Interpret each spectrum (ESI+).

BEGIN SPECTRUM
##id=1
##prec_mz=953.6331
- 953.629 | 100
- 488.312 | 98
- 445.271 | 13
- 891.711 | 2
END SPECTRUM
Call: Tentatively the lipid LPE O-18:1 (C23H48NO6P, [2M+Na]+). This ion alone may not settle the call. Elutes at 3.0 min.

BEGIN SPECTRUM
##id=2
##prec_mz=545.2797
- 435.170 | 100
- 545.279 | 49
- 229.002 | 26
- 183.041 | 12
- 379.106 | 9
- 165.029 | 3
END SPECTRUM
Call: Candidate ion formulas, none certain: C32H43NaO4P+ 0.09. Elutes at 3.0 min.

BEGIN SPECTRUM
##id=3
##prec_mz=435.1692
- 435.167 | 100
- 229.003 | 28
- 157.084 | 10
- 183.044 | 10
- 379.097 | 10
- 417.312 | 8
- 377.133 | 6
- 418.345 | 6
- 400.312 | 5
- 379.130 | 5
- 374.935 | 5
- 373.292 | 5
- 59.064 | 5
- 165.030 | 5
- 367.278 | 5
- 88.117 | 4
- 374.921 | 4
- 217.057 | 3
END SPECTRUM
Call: Tentative composition C19H33O7P2+. This scan alone may not settle the call. Elutes at 3.1 min.

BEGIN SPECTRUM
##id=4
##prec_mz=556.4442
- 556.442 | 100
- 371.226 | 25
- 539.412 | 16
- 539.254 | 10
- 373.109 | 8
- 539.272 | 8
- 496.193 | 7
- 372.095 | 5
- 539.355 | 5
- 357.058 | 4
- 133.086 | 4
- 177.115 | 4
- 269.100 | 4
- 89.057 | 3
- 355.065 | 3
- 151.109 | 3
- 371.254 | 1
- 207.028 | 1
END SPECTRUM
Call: Peaks explained: 539.412 C28H59O9+, 371.226 C16H35O9+, 133.086 C6H13O3+. [M+NH4]+ of C28H58O9; a weak lead is Octaethylene glycol monododecyl ether, CCCCCCCCCCCCOCCOCCOCCOCCOCCOCCOCCOCCO or something close to it. Elutes at 3.2 min.

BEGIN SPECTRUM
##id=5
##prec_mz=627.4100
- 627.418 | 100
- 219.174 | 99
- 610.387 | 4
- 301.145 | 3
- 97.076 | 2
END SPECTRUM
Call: Candidate ion formulas, none certain: C35H55N4O6+ 0.13. Elutes at 3.1 min.

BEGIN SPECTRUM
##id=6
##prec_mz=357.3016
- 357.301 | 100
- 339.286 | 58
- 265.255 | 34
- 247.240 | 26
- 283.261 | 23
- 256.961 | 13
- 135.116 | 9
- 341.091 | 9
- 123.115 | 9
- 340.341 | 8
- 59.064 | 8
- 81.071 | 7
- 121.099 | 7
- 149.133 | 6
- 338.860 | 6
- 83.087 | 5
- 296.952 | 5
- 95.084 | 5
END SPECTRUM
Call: The ion is C21H41O4+. This scan alone may not settle the call. Elutes at 2.9 min.

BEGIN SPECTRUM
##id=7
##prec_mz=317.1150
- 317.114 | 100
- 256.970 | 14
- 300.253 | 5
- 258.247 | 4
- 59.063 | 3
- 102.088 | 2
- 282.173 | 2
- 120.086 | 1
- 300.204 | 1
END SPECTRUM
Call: Tentative composition C16H22KO4+. This ion alone may not settle the call. Elutes at 3.2 min.

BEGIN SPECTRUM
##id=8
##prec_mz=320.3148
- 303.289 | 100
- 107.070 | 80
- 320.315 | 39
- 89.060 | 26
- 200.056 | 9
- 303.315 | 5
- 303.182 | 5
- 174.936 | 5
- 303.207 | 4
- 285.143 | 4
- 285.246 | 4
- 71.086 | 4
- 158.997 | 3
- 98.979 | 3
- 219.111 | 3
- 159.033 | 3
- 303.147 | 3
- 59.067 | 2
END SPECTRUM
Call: Tentative composition C18H42NO3+. This scan alone may not settle the call. Elutes at 2.9 min.
Ranked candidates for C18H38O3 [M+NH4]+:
2-(2-tetradecoxyethoxy)ethanol, CCCCCCCCCCCCCCOCCOCCO, p=34%
not listed, p=66%

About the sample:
Species: Mus musculus
This injection: material: sciatic nerve; strain: C57BL/6; treatment: high-fat diet plus streptozotocin; time: 16 weeks of age
Data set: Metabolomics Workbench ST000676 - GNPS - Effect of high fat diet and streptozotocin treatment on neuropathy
